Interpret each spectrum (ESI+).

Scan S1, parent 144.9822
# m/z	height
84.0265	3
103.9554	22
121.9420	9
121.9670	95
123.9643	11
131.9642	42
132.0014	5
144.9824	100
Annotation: Ion formula probably C5H2N2NaS+. This scan alone may not settle the call. Much of the strong signal is not assigned to this ion. It comes off at 8.7 min.

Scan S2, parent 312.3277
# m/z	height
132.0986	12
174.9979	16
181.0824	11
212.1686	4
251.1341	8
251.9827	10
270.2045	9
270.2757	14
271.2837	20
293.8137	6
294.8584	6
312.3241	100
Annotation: Ion formula probably C20H42NO+. This scan alone may not settle the call. It comes off at 8.9 min.

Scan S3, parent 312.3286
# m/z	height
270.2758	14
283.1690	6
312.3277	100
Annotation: Ion formula probably C20H42NO+. This scan alone may not settle the call. Confidence 0.87. It comes off at 8.9 min.
Peaks: 270.2758: C17H36NO+; 312.3277: C20H42NO+ (precursor)
Ranked candidates for C20H41NO [M+H]+: N-propan-2-ylheptadecanamide, CCCCCCCCCCCCCCCCC(=O)NC(C)C 0.06; N-propylheptadecanamide, CCCCCCCCCCCCCCCCC(=O)NCCC 0.04; not listed 0.90

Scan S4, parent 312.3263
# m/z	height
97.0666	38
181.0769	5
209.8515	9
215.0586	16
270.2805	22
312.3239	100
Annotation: Ion formula probably C20H42NO+. This scan alone may not settle the call. Confidence 0.86. It comes off at 8.9 min.
Peaks: 97.0666: C6H9O+; 270.2805: C17H36NO+; 312.3239: C20H42NO+ (precursor)
Ranked candidates for C20H41NO [M+H]+: N-propan-2-ylheptadecanamide, CCCCCCCCCCCCCCCCC(=O)NC(C)C 0.06; N-propylheptadecanamide, CCCCCCCCCCCCCCCCC(=O)NCCC 0.04; not listed 0.90

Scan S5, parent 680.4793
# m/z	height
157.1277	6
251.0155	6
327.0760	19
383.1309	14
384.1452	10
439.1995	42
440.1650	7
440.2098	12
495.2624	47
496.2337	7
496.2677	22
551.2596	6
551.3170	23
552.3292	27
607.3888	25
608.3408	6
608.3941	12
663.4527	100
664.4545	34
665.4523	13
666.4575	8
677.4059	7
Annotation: Ion formula probably C42H67NO4P+. Class: Organic phosphoric acids and derivatives. Confidence 0.83. It comes off at 9.1 min.
Peaks: 327.0760: C18H16O4P+; 439.1995: C26H32O4P+; 495.2624: C30H40O4P+; 552.3292: C33H47NO4P+; 607.3888: C38H56O4P+; 663.4527: C42H64O4P+

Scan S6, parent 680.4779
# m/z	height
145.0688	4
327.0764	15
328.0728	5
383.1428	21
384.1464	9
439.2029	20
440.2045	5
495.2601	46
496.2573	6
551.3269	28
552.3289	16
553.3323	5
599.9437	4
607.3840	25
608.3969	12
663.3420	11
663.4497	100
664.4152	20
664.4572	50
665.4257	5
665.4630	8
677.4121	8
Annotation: [M+NH4]+ of C42H63O4P, probably Tris(2,4-di-tert-butylphenyl)phosphate, CC(C)(C)c1ccc(OP(=O)(Oc2ccc(C(C)(C)C)cc2C(C)(C)C)Oc2ccc(C(C)(C)C)cc2C(C)(C)C)c(C(C)(C)C)c1. Class: Organic phosphoric acids and derivatives. Confidence 0.78. It comes off at 9.1 min.
Peaks: 383.1428: C22H24O4P+; 439.2029: C26H32O4P+; 495.2601: C30H40O4P+; 496.2573: C29H39NO4P+; 551.3269: C34H48O4P+; 552.3289: C33H47NO4P+; 607.3840: C38H56O4P+; 663.4497: C42H64O4P+
Ranked candidates for C42H63O4P [M+NH4]+: Tris(2,4-di-tert-butylphenyl)phosphate, CC(C)(C)c1ccc(OP(=O)(Oc2ccc(C(C)(C)C)cc2C(C)(C)C)Oc2ccc(C(C)(C)C)cc2C(C)(C)C)c(C(C)(C)C)c1 0.78; not listed 0.22

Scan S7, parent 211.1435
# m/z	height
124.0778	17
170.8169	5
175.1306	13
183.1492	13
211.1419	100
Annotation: Ion formula probably C11H19N2O2+. It comes off at 9.1 min.

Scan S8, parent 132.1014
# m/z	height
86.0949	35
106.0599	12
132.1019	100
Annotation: Tentatively Leucine, CC(C)CC(N)C(=O)O or a related isomer (C6H13NO2, [M+H]+). Class: Carboxylic acids and derivatives. This scan alone may not settle the call. Confidence 0.57. It comes off at 9.2 min.
Peaks: 86.0949: C5H12N+; 132.1019: C6H14NO2+ (precursor)
Ranked candidates for C6H13NO2 [M+H]+: Leucine, CC(C)CC(N)C(=O)O 0.57; Isoleucine, CCC(C)C(N)C(=O)O 0.06; not listed 0.37

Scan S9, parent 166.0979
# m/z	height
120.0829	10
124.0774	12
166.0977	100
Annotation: Ion formula probably C8H12N3O+. This scan alone may not settle the call. It comes off at 9.3 min.

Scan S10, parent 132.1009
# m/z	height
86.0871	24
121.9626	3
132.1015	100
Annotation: Ion formula probably C6H14NO2+. This scan alone may not settle the call. It comes off at 9.8 min.

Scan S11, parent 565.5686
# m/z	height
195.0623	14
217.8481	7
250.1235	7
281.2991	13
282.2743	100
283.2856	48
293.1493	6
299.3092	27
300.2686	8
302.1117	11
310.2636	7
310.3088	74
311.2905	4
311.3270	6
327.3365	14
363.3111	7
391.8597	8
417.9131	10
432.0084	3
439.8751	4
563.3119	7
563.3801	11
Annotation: Ion formula C36H73N2O2+; adduct and structure open. This scan alone may not settle the call. It comes off at 9.8 min.

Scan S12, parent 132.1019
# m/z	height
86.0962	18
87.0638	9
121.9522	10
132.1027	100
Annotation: Ion C6H14NO2+, likely [M+H]+ of C6H13NO2; structure open. It comes off at 9.8 min.

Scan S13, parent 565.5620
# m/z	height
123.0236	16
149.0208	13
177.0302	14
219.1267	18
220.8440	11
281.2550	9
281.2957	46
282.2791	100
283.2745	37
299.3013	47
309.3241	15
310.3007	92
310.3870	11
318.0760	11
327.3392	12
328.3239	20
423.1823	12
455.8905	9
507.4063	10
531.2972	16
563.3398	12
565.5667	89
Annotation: Likely N-[2-(hexadecanoylamino)ethyl]octadecanamide, CCCCCCCCCCCCCCCCCC(=O)NCCNC(=O)CCCCCCCCCCCCCCC or a close isomer (C36H72N2O2, [M+H]+). Class: Fatty Acyls. This scan alone may not settle the call. Confidence 0.71. It comes off at 9.8 min.
Peaks: 281.2550: C17H33N2O+; 281.2957: C18H37N2+; 282.2791: C18H36NO+; 283.2745: C17H35N2O+; 309.3241: C20H41N2+; 327.3392: C20H43N2O+; 328.3239: C20H42NO2+; 565.5667: C36H73N2O2+ (precursor)
Ranked candidates for C36H72N2O2 [M+H]+: N-[2-(hexadecanoylamino)ethyl]octadecanamide, CCCCCCCCCCCCCCCCCC(=O)NCCNC(=O)CCCCCCCCCCCCCCC 0.71; not listed 0.29

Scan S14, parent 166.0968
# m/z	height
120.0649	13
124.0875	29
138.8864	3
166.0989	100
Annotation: Ion formula probably C8H12N3O+. Confidence 0.50. It comes off at 9.9 min.
Peaks: 124.0875: C6H10N3+; 166.0989: C8H12N3O+ (precursor)

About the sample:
Organism or sample type: Staphylococcus epidermidis
Acquired on: maXis
Run details: extract: methanol; medium: Tryptic Soy Broth; material: bacterial culture supernatant extract; setting: healthy human skin isolate
Study: Staphylococcus healthy skin isolates
